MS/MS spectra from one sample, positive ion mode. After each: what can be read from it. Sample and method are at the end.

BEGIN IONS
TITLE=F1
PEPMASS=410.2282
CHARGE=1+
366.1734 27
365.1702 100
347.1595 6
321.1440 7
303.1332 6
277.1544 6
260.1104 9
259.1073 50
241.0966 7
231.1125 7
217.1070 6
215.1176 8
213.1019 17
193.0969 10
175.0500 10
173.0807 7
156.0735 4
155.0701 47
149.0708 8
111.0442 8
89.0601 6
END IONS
Ion formula probably C20H32N3O6+. Eluted at 181 s.
Annotated peaks: 89.0601: C4H9O2+; 111.0442: C6H7O2+; 149.0708: C8H9N2O+; 175.0500: C9H7N2O2+; 193.0969: C10H13N2O2+; 213.1019: C13H13N2O+ (loss of C7H19NO5); 215.1176: C13H15N2O+ (loss of C7H17NO5); 217.1070: C10H17O5+ (loss of C10H15N3O); 231.1125: C13H15N2O2+ (loss of C7H17NO4); 277.1544: C15H21N2O3+ (loss of C5H11NO3); 321.1440: C16H21N2O5+ (loss of C4H11NO); 347.1595: C18H23N2O5+ (loss of C2H9NO); 365.1702: C18H25N2O6+ (loss of C2H7N)

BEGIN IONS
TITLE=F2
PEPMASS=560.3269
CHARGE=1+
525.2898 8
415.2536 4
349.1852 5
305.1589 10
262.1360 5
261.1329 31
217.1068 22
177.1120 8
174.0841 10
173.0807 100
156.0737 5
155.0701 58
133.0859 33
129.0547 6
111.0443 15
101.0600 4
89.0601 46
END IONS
Tentatively O=C(O)CCCCC(=O)OCCOCCOCCOCCOCCOCCOCCOCCOCCO or a related isomer (C24H46O13, [M+NH4]+). Eluted at 181 s.
Ranked candidates for C24H46O13 [M+NH4]+: 41% O=C(O)CCCCC(=O)OCCOCCOCCOCCOCCOCCOCCOCCOCCO; 59% not listed
Annotated peaks: 89.0601: C4H9O2+; 101.0600: C5H9O2+; 111.0443: C6H7O2+; 129.0547: C6H9O3+; 177.1120: C8H17O4+; 217.1068: C10H17O5+; 261.1329: C12H21O6+; 305.1589: C14H25O7+; 415.2536: C18H39O10+ (loss of C6H11NO3); 525.2898: C24H45O12+ (loss of H2O + NH3)

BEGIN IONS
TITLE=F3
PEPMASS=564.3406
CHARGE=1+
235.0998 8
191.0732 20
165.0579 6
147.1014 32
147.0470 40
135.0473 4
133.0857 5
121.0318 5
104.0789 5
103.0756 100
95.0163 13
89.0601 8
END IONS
Ion formula probably C24H54NO11S+. Eluted at 182 s.
Annotated peaks: 89.0601: C4H9O2+; 95.0163: C2H7O2S+; 103.0756: C5H11O2+; 121.0318: C4H9O2S+; 135.0473: C5H11O2S+; 147.0470: C6H11O2S+; 147.1014: C7H15O3+; 165.0579: C6H13O3S+; 191.0732: C8H15O3S+; 235.0998: C10H19O4S+

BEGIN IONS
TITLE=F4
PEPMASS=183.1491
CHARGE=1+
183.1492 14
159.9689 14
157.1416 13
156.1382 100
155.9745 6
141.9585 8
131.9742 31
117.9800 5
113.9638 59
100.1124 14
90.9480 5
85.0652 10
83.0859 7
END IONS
Ion C10H19N2O+, likely [M+H]+ of C10H18N2O; structure open. A better scan would help confirm this. Eluted at 182 s.
Annotated peaks: 83.0859: C6H11+ (loss of C4H8N2O); 85.0652: C5H9O+ (loss of C5H10N2); 100.1124: C6H14N+ (loss of C4H5NO); 156.1382: C9H18NO+ (loss of HCN); 183.1492: C10H19N2O+ precursor

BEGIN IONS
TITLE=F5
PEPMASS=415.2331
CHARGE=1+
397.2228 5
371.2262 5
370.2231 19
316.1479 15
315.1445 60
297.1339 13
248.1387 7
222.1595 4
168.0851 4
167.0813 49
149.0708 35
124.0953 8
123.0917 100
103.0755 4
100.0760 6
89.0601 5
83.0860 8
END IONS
Ion formula probably C22H31N4O4+. Eluted at 183 s.
Annotated peaks: 83.0860: C6H11+; 100.0760: C5H10NO+; 103.0755: C5H11O2+; 123.0917: C7H11N2+; 149.0708: C8H9N2O+; 167.0813: C8H11N2O2+; 222.1595: C12H20N3O+ (loss of C10H11NO3); 248.1387: C13H18N3O2+ (loss of C9H13NO2); 297.1339: C16H17N4O2+ (loss of C6H14O2); 315.1445: C16H19N4O3+ (loss of C6H12O); 397.2228: C22H29N4O3+ (loss of H2O)

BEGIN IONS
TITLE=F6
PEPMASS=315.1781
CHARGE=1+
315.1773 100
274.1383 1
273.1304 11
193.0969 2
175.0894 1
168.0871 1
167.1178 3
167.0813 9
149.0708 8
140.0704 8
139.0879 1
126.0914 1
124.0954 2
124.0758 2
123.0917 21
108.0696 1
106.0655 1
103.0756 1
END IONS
The ion is C14H28NaO6+. This ion alone may not settle the call. Eluted at 183 s.

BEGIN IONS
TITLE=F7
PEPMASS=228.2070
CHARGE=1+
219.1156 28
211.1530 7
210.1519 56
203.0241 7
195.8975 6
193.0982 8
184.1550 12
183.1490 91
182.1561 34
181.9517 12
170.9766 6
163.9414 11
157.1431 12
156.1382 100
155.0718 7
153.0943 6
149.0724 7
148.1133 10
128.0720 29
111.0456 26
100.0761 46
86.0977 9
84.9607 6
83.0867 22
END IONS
Ion formula probably C12H26N3O+. A better scan would help confirm this. Eluted at 183 s.
Annotated peaks: 83.0867: C6H11+ (loss of C6H15N3O); 86.0977: C5H12N+ (loss of C7H14N2O); 100.0761: C5H10NO+ (loss of C7H16N2); 156.1382: C9H18NO+ (loss of C3H8N2); 182.1561: C11H20NO+ (loss of CH6N2); 183.1490: C10H19N2O+ (loss of C2H7N)

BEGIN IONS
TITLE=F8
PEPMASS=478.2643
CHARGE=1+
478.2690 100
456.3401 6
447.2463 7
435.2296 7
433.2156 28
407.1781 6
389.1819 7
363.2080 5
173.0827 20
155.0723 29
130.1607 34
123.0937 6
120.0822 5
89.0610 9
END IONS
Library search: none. No confident formula. Fragments with one fitting formula: 130.1607 C8H20N+, 123.0937 C7H11N2+, 89.0610 C4H9O2+. Eluted at 183 s.

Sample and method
Organism: Homo sapiens
MS platform: Q Exactive
Preparation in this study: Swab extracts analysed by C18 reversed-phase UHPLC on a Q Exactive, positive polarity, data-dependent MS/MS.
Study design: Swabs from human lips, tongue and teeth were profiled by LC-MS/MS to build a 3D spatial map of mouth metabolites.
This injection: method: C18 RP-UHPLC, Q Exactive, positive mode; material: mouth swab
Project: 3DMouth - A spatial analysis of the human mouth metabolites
Tags: Human, Swab, Mouth, Teeth
